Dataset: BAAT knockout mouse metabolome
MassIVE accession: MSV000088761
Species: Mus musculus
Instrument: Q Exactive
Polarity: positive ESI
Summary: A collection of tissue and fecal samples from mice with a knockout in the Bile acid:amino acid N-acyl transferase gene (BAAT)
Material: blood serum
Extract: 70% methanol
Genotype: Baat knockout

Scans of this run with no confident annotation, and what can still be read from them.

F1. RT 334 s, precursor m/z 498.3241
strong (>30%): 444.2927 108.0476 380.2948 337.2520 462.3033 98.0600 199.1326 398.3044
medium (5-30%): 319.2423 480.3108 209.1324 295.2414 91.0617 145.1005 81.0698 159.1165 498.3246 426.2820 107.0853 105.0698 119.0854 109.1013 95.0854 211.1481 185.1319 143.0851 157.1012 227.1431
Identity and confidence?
Tentatively CC(CCC(=O)NCCS(C)=O)C1CCC2C3C(O)CC4CC(O)CCC4(C)C3CC(O)C12C (C27H47NO5S, [M+H]+). Likely class: Steroids and steroid derivatives.
Structure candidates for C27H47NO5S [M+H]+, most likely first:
CC(CCC(=O)NCCS(C)=O)C1CCC2C3C(O)CC4CC(O)CCC4(C)C3CC(O)C12C: 0.58
not listed: 0.42
Assigned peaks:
m/z 81.0698 C6H9+
m/z 95.0854 C7H11+
m/z 98.0600 C5H8NO+
m/z 105.0698 C8H9+
m/z 107.0853 C8H11+
m/z 108.0476 C3H10NOS+
m/z 109.1013 C8H13+
m/z 119.0854 C9H11+
m/z 143.0851 C11H11+
m/z 145.1005 C11H13+
m/z 157.1012 C12H13+
m/z 159.1165 C12H15+
m/z 185.1319 C14H17+
m/z 199.1326 C11H19O3+
m/z 209.1324 C16H17+
m/z 211.1481 C16H19+
m/z 227.1431 C16H19O+
m/z 319.2423 C24H31+
m/z 337.2520 C24H33O+
m/z 380.2948 C26H38NO+
m/z 398.3044 C26H40NO2+
m/z 426.2820 C27H40NOS+
m/z 444.2927 C27H42NO2S+
m/z 462.3033 C27H44NO3S+
m/z 498.3246 C27H48NO5S+ precursor

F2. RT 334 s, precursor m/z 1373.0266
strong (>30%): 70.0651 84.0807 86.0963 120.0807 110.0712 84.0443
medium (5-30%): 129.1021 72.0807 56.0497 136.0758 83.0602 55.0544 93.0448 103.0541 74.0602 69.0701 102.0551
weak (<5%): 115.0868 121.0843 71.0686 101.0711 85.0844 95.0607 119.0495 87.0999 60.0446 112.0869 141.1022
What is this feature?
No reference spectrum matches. No formula scored well. By mass alone: 136.0758 C8H10NO+, 129.1021 C6H13N2O+, 120.0807 C8H10N+, 110.0712 C5H8N3+, 103.0541 C8H7+, 102.0551 C4H8NO2+, 93.0448 C5H5N2+, 86.0963 C5H12N+, 84.0807 C5H10N+, 84.0443 C4H6NO+, 83.0602 C4H7N2+, 74.0602 C3H8NO+, 72.0807 C4H10N+, 70.0651 C4H8N+, 69.0701 C5H9+, 56.0497 C3H6N+, 55.0544 C4H7+.

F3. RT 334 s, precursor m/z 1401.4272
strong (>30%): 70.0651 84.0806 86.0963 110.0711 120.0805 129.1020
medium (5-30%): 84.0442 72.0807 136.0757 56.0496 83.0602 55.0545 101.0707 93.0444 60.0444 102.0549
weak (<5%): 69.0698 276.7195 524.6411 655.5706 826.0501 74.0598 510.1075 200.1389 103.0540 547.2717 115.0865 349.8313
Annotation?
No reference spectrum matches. No formula scored well. By mass alone: 136.0757 C8H10NO+, 129.1020 C6H13N2O+, 120.0805 C8H10N+, 110.0711 C5H8N3+, 102.0549 C4H8NO2+, 101.0707 C4H9N2O+, 93.0444 C5H5N2+, 86.0963 C5H12N+, 84.0806 C5H10N+, 84.0442 C4H6NO+, 83.0602 C4H7N2+, 72.0807 C4H10N+, 70.0651 C4H8N+, 60.0444 C2H6NO+, 56.0496 C3H6N+, 55.0545 C4H7+.

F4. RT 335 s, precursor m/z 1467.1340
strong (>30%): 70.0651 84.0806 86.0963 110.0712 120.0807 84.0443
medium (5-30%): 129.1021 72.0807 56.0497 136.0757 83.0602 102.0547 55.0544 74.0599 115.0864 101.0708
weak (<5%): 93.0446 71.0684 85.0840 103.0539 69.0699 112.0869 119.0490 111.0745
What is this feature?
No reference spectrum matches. No formula scored well. By mass alone: 136.0757 C8H10NO+, 129.1021 C6H13N2O+, 120.0807 C8H10N+, 115.0864 C5H11N2O+, 110.0712 C5H8N3+, 102.0547 C4H8NO2+, 101.0708 C4H9N2O+, 86.0963 C5H12N+, 84.0806 C5H10N+, 84.0443 C4H6NO+, 83.0602 C4H7N2+, 74.0599 C3H8NO+, 72.0807 C4H10N+, 70.0651 C4H8N+, 56.0497 C3H6N+, 55.0544 C4H7+.

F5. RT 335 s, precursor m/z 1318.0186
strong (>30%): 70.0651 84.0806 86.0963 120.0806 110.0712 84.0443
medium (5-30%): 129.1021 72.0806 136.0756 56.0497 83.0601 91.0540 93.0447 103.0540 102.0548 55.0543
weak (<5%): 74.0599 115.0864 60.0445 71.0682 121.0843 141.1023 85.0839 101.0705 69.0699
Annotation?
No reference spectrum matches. No formula scored well. By mass alone: 136.0756 C8H10NO+, 129.1021 C6H13N2O+, 120.0806 C8H10N+, 110.0712 C5H8N3+, 103.0540 C8H7+, 102.0548 C4H8NO2+, 93.0447 C5H5N2+, 91.0540 C7H7+, 86.0963 C5H12N+, 84.0806 C5H10N+, 84.0443 C4H6NO+, 83.0601 C4H7N2+, 72.0806 C4H10N+, 70.0651 C4H8N+, 56.0497 C3H6N+, 55.0543 C4H7+.

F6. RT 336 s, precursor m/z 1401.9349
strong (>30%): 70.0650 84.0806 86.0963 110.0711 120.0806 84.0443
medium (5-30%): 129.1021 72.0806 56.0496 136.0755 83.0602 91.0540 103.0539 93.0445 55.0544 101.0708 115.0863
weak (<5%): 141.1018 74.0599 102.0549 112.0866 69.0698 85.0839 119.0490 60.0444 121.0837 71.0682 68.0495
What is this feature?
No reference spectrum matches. No formula scored well. By mass alone: 136.0755 C8H10NO+, 129.1021 C6H13N2O+, 120.0806 C8H10N+, 115.0863 C5H11N2O+, 110.0711 C5H8N3+, 103.0539 C8H7+, 101.0708 C4H9N2O+, 93.0445 C5H5N2+, 91.0540 C7H7+, 86.0963 C5H12N+, 84.0806 C5H10N+, 84.0443 C4H6NO+, 83.0602 C4H7N2+, 72.0806 C4H10N+, 70.0650 C4H8N+, 56.0496 C3H6N+, 55.0544 C4H7+.

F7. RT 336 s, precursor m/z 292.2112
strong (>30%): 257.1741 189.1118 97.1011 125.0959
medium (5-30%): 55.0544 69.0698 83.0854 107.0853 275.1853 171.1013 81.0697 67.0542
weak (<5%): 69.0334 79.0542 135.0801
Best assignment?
Tentatively neopentyl glycol azelate, CC(C)(CO)COC(=O)CCCCCCCC(=O)O (C14H26O5, [M+NH4]+).
Structure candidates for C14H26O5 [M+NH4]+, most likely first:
neopentyl glycol azelate, CC(C)(CO)COC(=O)CCCCCCCC(=O)O: 0.53
9-(5-hydroxypentoxy)-9-oxononanoic acid, O=C(O)CCCCCCCC(=O)OCCCCCO: 0.04
not listed: 0.43
Assigned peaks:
m/z 55.0544 C4H7+
m/z 67.0542 C5H7+
m/z 69.0334 C4H5O+
m/z 69.0698 C5H9+
m/z 79.0542 C6H7+
m/z 81.0697 C6H9+
m/z 83.0854 C6H11+
m/z 97.1011 C7H13+
m/z 107.0853 C8H11+
m/z 125.0959 C8H13O+
m/z 189.1118 C9H17O4+
m/z 257.1741 C14H25O4+
m/z 275.1853 C14H27O5+

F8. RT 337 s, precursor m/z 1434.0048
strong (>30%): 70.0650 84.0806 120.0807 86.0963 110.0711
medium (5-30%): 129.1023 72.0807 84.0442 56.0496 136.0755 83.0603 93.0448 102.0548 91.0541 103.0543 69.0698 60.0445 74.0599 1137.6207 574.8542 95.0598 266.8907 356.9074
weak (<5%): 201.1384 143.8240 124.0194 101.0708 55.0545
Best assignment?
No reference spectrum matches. No formula scored well. By mass alone: 136.0755 C8H10NO+, 129.1023 C6H13N2O+, 120.0807 C8H10N+, 110.0711 C5H8N3+, 103.0543 C8H7+, 102.0548 C4H8NO2+, 95.0598 C5H7N2+, 93.0448 C5H5N2+, 91.0541 C7H7+, 86.0963 C5H12N+, 84.0806 C5H10N+, 84.0442 C4H6NO+, 83.0603 C4H7N2+, 74.0599 C3H8NO+, 72.0807 C4H10N+, 70.0650 C4H8N+, 69.0698 C5H9+, 60.0445 C2H6NO+, 56.0496 C3H6N+.

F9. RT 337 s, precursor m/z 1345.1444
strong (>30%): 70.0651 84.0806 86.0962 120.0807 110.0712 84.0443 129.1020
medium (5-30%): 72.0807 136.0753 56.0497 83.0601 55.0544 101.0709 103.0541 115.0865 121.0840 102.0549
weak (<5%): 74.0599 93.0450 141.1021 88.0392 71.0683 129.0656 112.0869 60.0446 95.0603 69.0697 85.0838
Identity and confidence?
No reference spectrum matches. No formula scored well. By mass alone: 136.0753 C8H10NO+, 129.1020 C6H13N2O+, 120.0807 C8H10N+, 115.0865 C5H11N2O+, 110.0712 C5H8N3+, 103.0541 C8H7+, 102.0549 C4H8NO2+, 101.0709 C4H9N2O+, 86.0962 C5H12N+, 84.0806 C5H10N+, 84.0443 C4H6NO+, 83.0601 C4H7N2+, 72.0807 C4H10N+, 70.0651 C4H8N+, 56.0497 C3H6N+, 55.0544 C4H7+.

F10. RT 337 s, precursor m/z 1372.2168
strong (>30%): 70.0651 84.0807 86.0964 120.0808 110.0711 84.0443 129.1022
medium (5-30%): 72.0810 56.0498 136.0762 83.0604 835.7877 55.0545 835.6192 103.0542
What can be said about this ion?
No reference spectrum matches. No formula scored well. By mass alone: 129.1022 C6H13N2O+, 120.0808 C8H10N+, 110.0711 C5H8N3+, 103.0542 C8H7+, 86.0964 C5H12N+, 84.0807 C5H10N+, 84.0443 C4H6NO+, 83.0604 C4H7N2+, 72.0810 C4H10N+, 70.0651 C4H8N+, 56.0498 C3H6N+, 55.0545 C4H7+.

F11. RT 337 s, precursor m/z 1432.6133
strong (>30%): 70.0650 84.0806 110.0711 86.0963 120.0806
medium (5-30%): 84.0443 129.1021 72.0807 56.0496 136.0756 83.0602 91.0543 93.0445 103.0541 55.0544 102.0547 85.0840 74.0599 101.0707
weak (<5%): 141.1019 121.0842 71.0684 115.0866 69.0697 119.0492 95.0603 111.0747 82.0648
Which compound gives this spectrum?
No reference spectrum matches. No formula scored well. By mass alone: 136.0756 C8H10NO+, 129.1021 C6H13N2O+, 120.0806 C8H10N+, 110.0711 C5H8N3+, 103.0541 C8H7+, 102.0547 C4H8NO2+, 101.0707 C4H9N2O+, 93.0445 C5H5N2+, 91.0543 C7H7+, 86.0963 C5H12N+, 84.0806 C5H10N+, 84.0443 C4H6NO+, 83.0602 C4H7N2+, 74.0599 C3H8NO+, 72.0807 C4H10N+, 70.0650 C4H8N+, 56.0496 C3H6N+, 55.0544 C4H7+.

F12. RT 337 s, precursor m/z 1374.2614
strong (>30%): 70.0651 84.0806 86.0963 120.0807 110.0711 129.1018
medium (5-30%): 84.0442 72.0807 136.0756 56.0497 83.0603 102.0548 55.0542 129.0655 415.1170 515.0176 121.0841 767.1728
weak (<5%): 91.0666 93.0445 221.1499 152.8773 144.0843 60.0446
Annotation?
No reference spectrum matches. No formula scored well. By mass alone: 136.0756 C8H10NO+, 129.1018 C6H13N2O+, 129.0655 C5H9N2O2+, 120.0807 C8H10N+, 110.0711 C5H8N3+, 102.0548 C4H8NO2+, 86.0963 C5H12N+, 84.0806 C5H10N+, 84.0442 C4H6NO+, 83.0603 C4H7N2+, 72.0807 C4H10N+, 70.0651 C4H8N+, 56.0497 C3H6N+, 55.0542 C4H7+.

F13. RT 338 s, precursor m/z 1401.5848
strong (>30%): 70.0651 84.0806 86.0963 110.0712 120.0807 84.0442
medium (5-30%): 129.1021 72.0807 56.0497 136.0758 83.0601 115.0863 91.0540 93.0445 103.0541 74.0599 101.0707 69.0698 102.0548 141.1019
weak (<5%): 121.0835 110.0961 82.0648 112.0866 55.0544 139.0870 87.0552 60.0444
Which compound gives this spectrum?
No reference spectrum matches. No formula scored well. By mass alone: 141.1019 C7H13N2O+, 136.0758 C8H10NO+, 129.1021 C6H13N2O+, 120.0807 C8H10N+, 115.0863 C5H11N2O+, 110.0712 C5H8N3+, 103.0541 C8H7+, 102.0548 C4H8NO2+, 101.0707 C4H9N2O+, 93.0445 C5H5N2+, 91.0540 C7H7+, 86.0963 C5H12N+, 84.0806 C5H10N+, 84.0442 C4H6NO+, 83.0601 C4H7N2+, 74.0599 C3H8NO+, 72.0807 C4H10N+, 70.0651 C4H8N+, 69.0698 C5H9+, 56.0497 C3H6N+.

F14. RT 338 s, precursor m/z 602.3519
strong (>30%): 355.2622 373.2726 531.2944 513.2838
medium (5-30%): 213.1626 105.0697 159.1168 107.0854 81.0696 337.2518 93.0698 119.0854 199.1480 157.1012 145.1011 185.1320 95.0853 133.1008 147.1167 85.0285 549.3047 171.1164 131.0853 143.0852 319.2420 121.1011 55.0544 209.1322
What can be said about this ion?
The ion is C30H52NO11+.
Assigned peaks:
m/z 55.0544 C4H7+
m/z 81.0696 C6H9+
m/z 85.0285 C4H5O2+
m/z 93.0698 C7H9+
m/z 95.0853 C7H11+
m/z 105.0697 C8H9+
m/z 107.0854 C8H11+
m/z 119.0854 C9H11+
m/z 121.1011 C9H13+
m/z 131.0853 C10H11+
m/z 133.1008 C10H13+
m/z 143.0852 C11H11+
m/z 145.1011 C11H13+
m/z 147.1167 C11H15+
m/z 157.1012 C12H13+
m/z 159.1168 C12H15+
m/z 171.1164 C13H15+
m/z 185.1320 C14H17+
m/z 199.1480 C15H19+
m/z 209.1322 C16H17+
m/z 213.1626 C16H21+
m/z 319.2420 C24H31+
m/z 373.2726 C24H37O3+
m/z 513.2838 C30H41O7+
m/z 531.2944 C30H43O8+
m/z 549.3047 C30H45O9+

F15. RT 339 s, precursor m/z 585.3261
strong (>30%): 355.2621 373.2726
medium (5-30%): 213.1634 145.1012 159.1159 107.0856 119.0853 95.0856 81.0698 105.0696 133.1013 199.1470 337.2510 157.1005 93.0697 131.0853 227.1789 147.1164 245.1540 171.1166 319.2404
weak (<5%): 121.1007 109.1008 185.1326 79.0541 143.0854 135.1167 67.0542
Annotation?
Likely Cholic acid glucuronide, CC(CCC(=O)O)C1CCC2C3C(O)CC4CC(OC5OC(C(=O)O)C(O)C(O)C5O)CCC4(C)C3CC(O)C12C or a close isomer (C30H48O11, [M+H]+). Likely class: Steroids and steroid derivatives.
Assigned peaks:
m/z 79.0541 C6H7+
m/z 81.0698 C6H9+
m/z 93.0697 C7H9+
m/z 95.0856 C7H11+
m/z 105.0696 C8H9+
m/z 107.0856 C8H11+
m/z 109.1008 C8H13+
m/z 119.0853 C9H11+
m/z 121.1007 C9H13+
m/z 131.0853 C10H11+
m/z 133.1013 C10H13+
m/z 145.1012 C11H13+
m/z 147.1164 C11H15+
m/z 157.1005 C12H13+
m/z 159.1159 C12H15+
m/z 171.1166 C13H15+
m/z 185.1326 C14H17+
m/z 199.1470 C15H19+
m/z 213.1634 C16H21+
m/z 227.1789 C17H23+
m/z 245.1540 C16H21O2+
m/z 355.2621 C24H35O2+
m/z 373.2726 C24H37O3+

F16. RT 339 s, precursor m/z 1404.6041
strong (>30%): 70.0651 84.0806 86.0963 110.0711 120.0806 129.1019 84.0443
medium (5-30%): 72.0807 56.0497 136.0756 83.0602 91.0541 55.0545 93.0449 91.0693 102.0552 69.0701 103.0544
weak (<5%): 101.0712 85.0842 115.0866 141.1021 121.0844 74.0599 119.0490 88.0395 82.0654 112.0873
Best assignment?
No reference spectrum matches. No formula scored well. By mass alone: 136.0756 C8H10NO+, 129.1019 C6H13N2O+, 120.0806 C8H10N+, 110.0711 C5H8N3+, 103.0544 C8H7+, 102.0552 C4H8NO2+, 93.0449 C5H5N2+, 91.0541 C7H7+, 86.0963 C5H12N+, 84.0806 C5H10N+, 84.0443 C4H6NO+, 83.0602 C4H7N2+, 72.0807 C4H10N+, 70.0651 C4H8N+, 69.0701 C5H9+, 56.0497 C3H6N+, 55.0545 C4H7+.

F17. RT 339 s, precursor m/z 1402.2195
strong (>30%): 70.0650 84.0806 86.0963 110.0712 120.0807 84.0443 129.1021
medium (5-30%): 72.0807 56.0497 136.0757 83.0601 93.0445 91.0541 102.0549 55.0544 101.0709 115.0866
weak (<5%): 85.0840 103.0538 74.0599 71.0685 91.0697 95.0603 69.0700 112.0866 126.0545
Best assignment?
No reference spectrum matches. No formula scored well. By mass alone: 136.0757 C8H10NO+, 129.1021 C6H13N2O+, 120.0807 C8H10N+, 115.0866 C5H11N2O+, 110.0712 C5H8N3+, 102.0549 C4H8NO2+, 101.0709 C4H9N2O+, 93.0445 C5H5N2+, 91.0541 C7H7+, 86.0963 C5H12N+, 84.0806 C5H10N+, 84.0443 C4H6NO+, 83.0601 C4H7N2+, 72.0807 C4H10N+, 70.0650 C4H8N+, 56.0497 C3H6N+, 55.0544 C4H7+.

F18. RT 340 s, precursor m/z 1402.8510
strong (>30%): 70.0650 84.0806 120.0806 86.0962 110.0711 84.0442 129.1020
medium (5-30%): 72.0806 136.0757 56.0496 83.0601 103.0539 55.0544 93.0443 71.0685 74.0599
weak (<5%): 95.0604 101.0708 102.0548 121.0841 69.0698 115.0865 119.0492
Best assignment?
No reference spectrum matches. No formula scored well. By mass alone: 136.0757 C8H10NO+, 129.1020 C6H13N2O+, 120.0806 C8H10N+, 110.0711 C5H8N3+, 103.0539 C8H7+, 93.0443 C5H5N2+, 86.0962 C5H12N+, 84.0806 C5H10N+, 84.0442 C4H6NO+, 83.0601 C4H7N2+, 74.0599 C3H8NO+, 72.0806 C4H10N+, 70.0650 C4H8N+, 56.0496 C3H6N+, 55.0544 C4H7+.

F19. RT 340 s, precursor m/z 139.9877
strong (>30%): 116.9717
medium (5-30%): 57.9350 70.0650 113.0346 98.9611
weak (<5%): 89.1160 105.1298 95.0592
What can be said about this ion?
Reads as inorganic or metal-containing ion.
